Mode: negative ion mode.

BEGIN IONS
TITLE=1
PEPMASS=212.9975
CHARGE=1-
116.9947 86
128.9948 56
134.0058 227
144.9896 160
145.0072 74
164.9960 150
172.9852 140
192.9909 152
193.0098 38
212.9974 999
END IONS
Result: Likely formula C7H3F5O2 ([M-H]-, ion C7H2F5O2-). RT = 329 s CE 40.
Peak formulas, by exact mass: 116.9947: C5F3- (C2H2F2O2 lost); 192.9909: C7HF4O2- (HF lost); 212.9974: C7H2F5O2- (precursor)

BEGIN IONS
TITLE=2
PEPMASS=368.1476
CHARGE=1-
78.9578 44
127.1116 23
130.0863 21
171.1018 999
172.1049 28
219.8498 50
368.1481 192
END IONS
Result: Likely formula C14H28NO8P ([M-H]-, ion C14H27NO8P-). Likely class: Glycerophospholipids. RT = 332 s CE 40.
Peak formulas, by exact mass: 78.9578: O3P-; 171.1018: C9H15O3- (C5H12NO5P lost); 368.1481: C14H27NO8P- (precursor)

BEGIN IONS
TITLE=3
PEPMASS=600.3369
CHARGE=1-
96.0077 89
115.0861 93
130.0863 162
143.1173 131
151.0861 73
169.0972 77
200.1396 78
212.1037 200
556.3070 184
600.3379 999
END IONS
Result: Formula: undetermined. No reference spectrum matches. RT = 332 s CE 40.

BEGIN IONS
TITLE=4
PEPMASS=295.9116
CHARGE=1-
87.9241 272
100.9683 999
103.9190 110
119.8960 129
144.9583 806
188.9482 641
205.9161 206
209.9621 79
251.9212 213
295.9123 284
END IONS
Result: Reads as inorganic or metal-containing ion. RT = 329 s CE 40.

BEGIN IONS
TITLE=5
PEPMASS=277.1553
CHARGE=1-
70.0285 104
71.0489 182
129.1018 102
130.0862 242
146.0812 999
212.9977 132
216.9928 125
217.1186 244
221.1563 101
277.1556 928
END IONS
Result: Likely formula C15H22N2O3 ([M-H]-, ion C15H21N2O3-). Likely class: Carboxylic acids and derivatives. A better scan would help confirm this. The spectrum may be mixed. RT = 334 s CE 40.
Peak formulas, by exact mass: 70.0285: C3H4NO-; 71.0489: C4H7O-; 129.1018: C6H13N2O- (C9H8O2 lost); 130.0862: C6H12NO2- (C9H9NO lost); 146.0812: C6H12NO3- (C9H9N lost); 277.1556: C15H21N2O3- (precursor)

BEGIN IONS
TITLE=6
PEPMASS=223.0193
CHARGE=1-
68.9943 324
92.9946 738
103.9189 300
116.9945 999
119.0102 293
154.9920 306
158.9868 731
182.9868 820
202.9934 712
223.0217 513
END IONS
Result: Tentative formulas, best first: C7H12O4PS- (score 0.39, explains 81%). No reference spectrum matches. The spectrum may be mixed. RT = 330 s CE 40.

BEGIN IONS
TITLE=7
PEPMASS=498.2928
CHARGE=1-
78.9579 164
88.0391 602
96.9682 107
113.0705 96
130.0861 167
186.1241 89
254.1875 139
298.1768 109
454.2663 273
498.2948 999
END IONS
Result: Best ion formula, uncertain: C23H40N5O7-. Another ion of the same compound would help confirm this. RT = 334 s CE 40.
Peak formulas, by exact mass: 88.0391: C3H6NO2-; 113.0705: C5H9N2O-; 130.0861: C6H12NO2-; 186.1241: C8H16N3O2-; 254.1875: C13H24N3O2-; 298.1768: C14H24N3O4-; 454.2663: C21H36N5O6- (C2H4O lost); 498.2948: C23H40N5O7- (precursor)

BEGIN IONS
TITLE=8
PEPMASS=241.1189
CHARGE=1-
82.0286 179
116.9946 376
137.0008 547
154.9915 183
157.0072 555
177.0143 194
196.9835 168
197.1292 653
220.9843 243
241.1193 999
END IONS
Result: Likely formula C11H18N2O4 ([M-H]-, ion C11H17N2O4-). The spectrum may be mixed. RT = 333 s CE 40.

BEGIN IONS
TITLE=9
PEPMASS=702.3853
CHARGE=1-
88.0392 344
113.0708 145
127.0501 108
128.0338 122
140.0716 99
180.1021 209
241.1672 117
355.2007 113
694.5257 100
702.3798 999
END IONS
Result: Formula: undetermined. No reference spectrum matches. RT = 328 s CE 40.

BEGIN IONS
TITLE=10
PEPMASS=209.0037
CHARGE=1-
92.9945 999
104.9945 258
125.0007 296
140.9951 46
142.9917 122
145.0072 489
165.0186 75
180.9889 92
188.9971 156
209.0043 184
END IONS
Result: Best ion formula, uncertain: C5H3F6O2-. RT = 330 s CE 40.
Peak formulas, by exact mass: 92.9945: C3F3- (C2H3F3O2 lost); 104.9945: C4F3- (CH3F3O2 lost); 125.0007: C4HF4- (CH2F2O2 lost); 140.9951: C4HF4O- (CH2F2O lost); 142.9917: C4F5- (CH3FO2 lost); 145.0072: C4H2F5- (CHFO2 lost); 188.9971: C5H2F5O2- (HF lost); 209.0043: C5H3F6O2- (precursor)

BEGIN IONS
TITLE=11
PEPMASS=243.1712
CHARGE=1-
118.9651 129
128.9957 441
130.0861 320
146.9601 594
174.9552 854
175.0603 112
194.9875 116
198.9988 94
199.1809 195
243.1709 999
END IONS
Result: Likely formula C12H24N2O3 ([M-H]-, ion C12H23N2O3-). Some main peaks are unassigned, so the spectrum may be mixed. The spectrum may be mixed. RT = 329 s CE 40.

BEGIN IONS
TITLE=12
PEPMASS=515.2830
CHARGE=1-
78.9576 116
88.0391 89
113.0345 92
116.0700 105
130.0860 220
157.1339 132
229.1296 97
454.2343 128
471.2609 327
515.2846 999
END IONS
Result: Formula: undetermined. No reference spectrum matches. RT = 328 s CE 40.

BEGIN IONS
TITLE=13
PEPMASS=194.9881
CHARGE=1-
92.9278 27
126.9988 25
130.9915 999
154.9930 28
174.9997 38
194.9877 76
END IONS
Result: Best ion formula, uncertain: C4HF6O2-. RT = 330 s CE 40.
Peak formulas, by exact mass: 130.9915: C3F5- (CHFO2 lost); 194.9877: C4HF6O2- (precursor)
Chance of each structure for C4H2F6O2 [M-H]-: 3,3,3-trifluoro-2-(trifluoromethyl)propanoic acid, O=C(O)C(C(F)(F)F)C(F)(F)F (28%); other (72%)

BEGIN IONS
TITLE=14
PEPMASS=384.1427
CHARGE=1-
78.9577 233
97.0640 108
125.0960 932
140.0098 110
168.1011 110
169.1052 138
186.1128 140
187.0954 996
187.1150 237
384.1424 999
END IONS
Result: A weak lead: LPE 9:1;O2, C14H28NO9P, [M-H]-. The spectrum may be mixed. RT = 334 s CE 40.
Peak formulas, by exact mass: 78.9577: O3P-; 97.0640: C6H9O-; 125.0960: C8H13O-; 140.0098: C2H7NO4P-; 168.1011: C9H14NO2-; 186.1128: C9H16NO3- (C5H11O6P lost); 187.0954: C9H15O4- (C5H12NO5P lost); 384.1424: C14H27NO9P- (precursor)

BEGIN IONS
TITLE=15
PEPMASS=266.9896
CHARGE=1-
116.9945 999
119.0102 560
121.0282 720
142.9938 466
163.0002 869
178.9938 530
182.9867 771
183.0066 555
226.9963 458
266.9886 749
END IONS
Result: Best ion formula, uncertain: C7H2F7O3-. Another ion of the same compound would help confirm this. The spectrum may be mixed. RT = 333 s CE 40.
Peak formulas, by exact mass: 116.9945: C5F3- (C2H2F4O3 lost); 119.0102: C5H2F3- (C2F4O3 lost); 178.9938: C4HF6O- (C3HFO2 lost); 266.9886: C7H2F7O3- (precursor)

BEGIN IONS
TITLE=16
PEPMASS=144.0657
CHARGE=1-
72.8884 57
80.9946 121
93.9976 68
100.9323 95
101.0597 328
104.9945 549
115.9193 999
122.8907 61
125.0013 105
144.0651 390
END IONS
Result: Best ion formula, uncertain: C6H10NO3-. The call may need more than this one scan. Some main peaks are unassigned, so the spectrum may be mixed. RT = 329 s CE 40.

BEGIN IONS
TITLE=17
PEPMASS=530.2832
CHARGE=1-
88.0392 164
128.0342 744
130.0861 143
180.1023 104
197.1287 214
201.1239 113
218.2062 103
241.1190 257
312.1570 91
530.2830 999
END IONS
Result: Likely formula C23H41N5O9 ([M-H]-, ion C23H40N5O9-). RT = 332 s CE 40.
Peak formulas, by exact mass: 88.0392: C3H6NO2-; 128.0342: C5H6NO3-; 130.0861: C6H12NO2-; 180.1023: C10H14NO2-; 197.1287: C10H17N2O2-; 201.1239: C9H17N2O3-; 241.1190: C11H17N2O4-; 312.1570: C14H22N3O5-; 530.2830: C23H40N5O9- (precursor)

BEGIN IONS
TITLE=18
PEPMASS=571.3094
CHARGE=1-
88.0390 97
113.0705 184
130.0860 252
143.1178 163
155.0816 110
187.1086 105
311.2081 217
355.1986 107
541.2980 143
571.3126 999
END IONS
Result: Neutral losses: CH2O to 541.2980. Tentative formulas, best first: C24H47N2O13- (score 0.10, explains 96%). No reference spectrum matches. RT = 329 s CE 40.

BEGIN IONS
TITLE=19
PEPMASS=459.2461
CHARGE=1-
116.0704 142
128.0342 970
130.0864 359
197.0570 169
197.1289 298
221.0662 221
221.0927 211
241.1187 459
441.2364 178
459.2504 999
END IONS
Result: Neutral losses: H2O to 441.2364. Formula: undetermined. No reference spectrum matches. RT = 329 s CE 40.

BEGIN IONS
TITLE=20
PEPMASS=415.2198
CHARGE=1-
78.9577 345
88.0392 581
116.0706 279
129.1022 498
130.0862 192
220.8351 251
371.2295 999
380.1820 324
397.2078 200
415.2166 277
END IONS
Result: Likely formula C18H32N4O7 ([M-H]-, ion C18H31N4O7-). Likely class: Polypeptides. A better scan would help confirm this. The spectrum may be mixed. RT = 331 s CE 40.
Peak formulas, by exact mass: 88.0392: C3H6NO2-; 116.0706: C5H10NO2-; 129.1022: C6H13N2O-; 130.0862: C6H12NO2-; 371.2295: C17H31N4O5- (CO2 lost); 380.1820: C18H26N3O6- (H2O + NH3 lost); 397.2078: C18H29N4O6- (H2O lost); 415.2166: C18H31N4O7- (precursor)

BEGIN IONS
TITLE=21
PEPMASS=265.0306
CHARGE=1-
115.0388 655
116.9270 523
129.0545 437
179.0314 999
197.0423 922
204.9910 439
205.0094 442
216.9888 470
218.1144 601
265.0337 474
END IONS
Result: Neutral losses: C2H4O2 to 205.0094, C3H2O3 to 179.0314. Tentative formulas, best first: C7H9N2O9- (score 0.20, explains 64%). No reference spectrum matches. The spectrum may be mixed. RT = 331 s CE 40.

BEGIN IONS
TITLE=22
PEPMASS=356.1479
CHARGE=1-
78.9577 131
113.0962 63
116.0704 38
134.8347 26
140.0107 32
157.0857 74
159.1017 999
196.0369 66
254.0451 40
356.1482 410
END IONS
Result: Tentative formulas, best first: C13H27NO8P- (score 0.63, explains 81%). Under C13H27NO8P-: fragment formulas: 196.0369 C5H11NO5P-, 159.1017 C8H15O3-, 157.0857 C8H13O3-, 113.0962 C7H13O-, 78.9577 O3P-. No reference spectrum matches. RT = 328 s CE 40.

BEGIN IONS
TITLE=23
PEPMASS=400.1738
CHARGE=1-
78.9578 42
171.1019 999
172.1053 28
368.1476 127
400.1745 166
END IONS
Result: Likely formula C15H32NO9P ([M-H]-, ion C15H31NO9P-). Likely class: Glycerophospholipids. RT = 332 s CE 40.
Peak formulas, by exact mass: 78.9578: O3P-; 171.1019: C9H15O3-; 368.1476: C14H27NO8P- (CH4O lost); 400.1745: C15H31NO9P- (precursor)

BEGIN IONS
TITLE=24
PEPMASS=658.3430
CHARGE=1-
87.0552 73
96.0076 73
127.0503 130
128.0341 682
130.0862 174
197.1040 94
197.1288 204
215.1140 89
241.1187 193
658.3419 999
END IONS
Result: Formula: undetermined. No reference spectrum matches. RT = 331 s CE 40.

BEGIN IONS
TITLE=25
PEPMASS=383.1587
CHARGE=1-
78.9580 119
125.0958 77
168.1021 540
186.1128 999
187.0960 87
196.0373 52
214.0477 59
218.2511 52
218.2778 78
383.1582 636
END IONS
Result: Likely formula C14H29N2O8P ([M-H]-, ion C14H28N2O8P-). Likely class: Glycerophospholipids. RT = 333 s CE 40.
Peak formulas, by exact mass: 78.9580: O3P-; 125.0958: C8H13O-; 168.1021: C9H14NO2-; 186.1128: C9H16NO3- (C5H12NO5P lost); 187.0960: C9H15O4- (C5H13N2O4P lost); 196.0373: C5H11NO5P- (C9H17NO3 lost); 214.0477: C5H13NO6P- (C9H15NO2 lost); 383.1582: C14H28N2O8P- (precursor)

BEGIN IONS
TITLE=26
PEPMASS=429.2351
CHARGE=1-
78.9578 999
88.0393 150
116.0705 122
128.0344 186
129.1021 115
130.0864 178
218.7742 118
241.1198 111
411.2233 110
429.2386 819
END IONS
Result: Best ion formula, uncertain: C19H33N4O7-. A better scan would help confirm this. The spectrum may be mixed. RT = 328 s CE 40.

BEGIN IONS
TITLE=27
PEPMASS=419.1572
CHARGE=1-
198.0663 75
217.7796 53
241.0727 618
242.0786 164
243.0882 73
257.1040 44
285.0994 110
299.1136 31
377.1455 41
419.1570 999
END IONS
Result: Likely formula C19H24N4O7 ([M-H]-, ion C19H23N4O7-). Likely class: Pteridines and derivatives. RT = 332 s CE 40.
Peak formulas, by exact mass: 198.0663: C11H8N3O-; 257.1040: C13H13N4O2- (C6H10O5 lost); 377.1455: C17H21N4O6- (C2H2O lost); 419.1570: C19H23N4O7- (precursor)
Chance of each structure for C19H24N4O7 [M-H]-: CC(=O)N1c2cc(C)c(C)cc2N(CC(O)C(O)C(O)CO)c2[nH]c(=O)[nH]c(=O)c21 (in silico) (11%); Cc1cc2nc3c(=O)n(C(C)O)c(=O)nc-3n(CC(O)C(O)C(O)CO)c2cc1C (3%); other (86%)

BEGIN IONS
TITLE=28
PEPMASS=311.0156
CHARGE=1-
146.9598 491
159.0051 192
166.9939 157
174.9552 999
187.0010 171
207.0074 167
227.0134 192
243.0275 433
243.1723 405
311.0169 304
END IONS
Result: Best ion formula, uncertain: C9H6F7O4-. Another ion of the same compound would help confirm this. Some main peaks are unassigned, so the spectrum may be mixed. The spectrum may be mixed. RT = 331 s CE 40.

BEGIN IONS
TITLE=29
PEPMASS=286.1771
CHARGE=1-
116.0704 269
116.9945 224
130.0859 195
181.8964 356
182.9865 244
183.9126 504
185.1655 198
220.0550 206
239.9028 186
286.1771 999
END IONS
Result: Likely formula C13H25N3O4 ([M-H]-, ion C13H24N3O4-). The spectrum may be mixed. RT = 328 s CE 40.

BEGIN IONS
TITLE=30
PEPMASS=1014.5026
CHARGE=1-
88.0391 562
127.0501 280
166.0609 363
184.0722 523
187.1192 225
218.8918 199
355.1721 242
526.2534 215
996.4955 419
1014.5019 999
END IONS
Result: Neutral losses: H2O to 996.4955. Formula: undetermined. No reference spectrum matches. RT = 332 s CE 40.

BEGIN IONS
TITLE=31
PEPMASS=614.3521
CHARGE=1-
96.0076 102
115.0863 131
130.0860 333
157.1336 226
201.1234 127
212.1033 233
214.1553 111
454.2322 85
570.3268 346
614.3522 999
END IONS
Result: Best ion formula, uncertain: C27H48N7O9-. RT = 333 s CE 40.
Peak formulas, by exact mass: 115.0863: C5H11N2O-; 130.0860: C6H12NO2-; 157.1336: C8H17N2O-; 201.1234: C9H17N2O3-; 212.1033: C9H14N3O3-; 214.1553: C10H20N3O2-; 570.3268: C25H44N7O8- (C2H4O lost); 614.3522: C27H48N7O9- (precursor)

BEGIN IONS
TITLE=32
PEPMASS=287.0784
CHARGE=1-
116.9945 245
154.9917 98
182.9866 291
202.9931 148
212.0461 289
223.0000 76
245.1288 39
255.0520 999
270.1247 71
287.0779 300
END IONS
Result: Best ion formula, uncertain: C13H11N4O4-. The spectrum may be mixed. RT = 332 s CE 40.
Peak formulas, by exact mass: 116.9945: C2HN2O4- (C11H10N2 lost); 212.0461: C11H6N3O2- (C2H5NO2 lost); 255.0520: C12H7N4O3- (CH4O lost); 287.0779: C13H11N4O4- (precursor)

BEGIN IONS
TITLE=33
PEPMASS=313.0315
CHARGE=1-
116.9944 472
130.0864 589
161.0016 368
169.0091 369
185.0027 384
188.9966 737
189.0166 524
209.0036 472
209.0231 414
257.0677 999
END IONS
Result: Formula: undetermined. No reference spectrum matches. The spectrum may be mixed. RT = 333 s CE 40.

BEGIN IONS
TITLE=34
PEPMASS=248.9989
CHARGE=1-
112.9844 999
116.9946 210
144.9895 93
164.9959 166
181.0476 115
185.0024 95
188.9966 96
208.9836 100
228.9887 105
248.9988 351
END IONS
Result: Best ion formula, uncertain: C7H3F6O3-. A better scan would help confirm this. The spectrum may be mixed. RT = 334 s CE 40.
Peak formulas, by exact mass: 112.9844: C2F3O2- (C5H3F3O lost); 116.9946: C5F3- (C2H3F3O3 lost); 188.9966: C5H2F5O2- (C2HFO lost); 248.9988: C7H3F6O3- (precursor)

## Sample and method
Source: Edwardsiella tarda
Instrument: Agilent 6470A
Medium: M9 minimal medium
Material: Bacterial cells
Treatment: exogenous L-arginine
Time: 5 h
Strain: ATCC 15947
Sample metadata: chromatography: Normal phase; Agilent ZORBAX Eclipse Plus C18 (100 x 2.1 mm, 3.5 µm)
Dataset: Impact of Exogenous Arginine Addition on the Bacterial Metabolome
